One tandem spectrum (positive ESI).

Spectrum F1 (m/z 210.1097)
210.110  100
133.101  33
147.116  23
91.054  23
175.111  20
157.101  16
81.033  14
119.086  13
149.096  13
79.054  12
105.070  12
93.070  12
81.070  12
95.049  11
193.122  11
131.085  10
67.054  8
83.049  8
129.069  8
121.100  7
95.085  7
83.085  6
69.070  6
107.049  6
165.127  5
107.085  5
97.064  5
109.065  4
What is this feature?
C9H17NNaO3+; most likely C9H17NO3 as [M+Na]+. No structure assigned. Another ion of the same compound would help confirm this. Retention time: 10.8 min.
Fragment ions: 210.110 C9H17NNaO3+ precursor; 121.100 C9H13+ (H4NNaO3 lost); 119.086 C9H11+ (H6NNaO3 lost); 109.065 C7H9O+ (C2H8NNaO2 lost); 107.085 C8H11+ (CH6NNaO3 lost); 107.049 C7H7O+ (C2H10NNaO2 lost); 105.070 C8H9+ (CH8NNaO3 lost); 97.064 C6H9O+ (C3H8NNaO2 lost); 95.085 C7H11+ (C2H6NNaO3 lost); 95.049 C6H7O+ (C3H10NNaO2 lost); 93.070 C7H9+ (C2H8NNaO3 lost); 91.054 C7H7+ (C2H10NNaO3 lost); 83.085 C6H11+ (C3H6NNaO3 lost); 83.049 C5H7O+ (C4H10NNaO2 lost); 81.070 C6H9+ (C3H8NNaO3 lost); 81.033 C5H5O+ (C4H12NNaO2 lost); 79.054 C6H7+ (C3H10NNaO3 lost); 69.070 C5H9+ (C4H8NNaO3 lost); 67.054 C5H7+ (C4H10NNaO3 lost)

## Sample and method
Sample: method: laboratory 16; run type: pooled QC
Dataset: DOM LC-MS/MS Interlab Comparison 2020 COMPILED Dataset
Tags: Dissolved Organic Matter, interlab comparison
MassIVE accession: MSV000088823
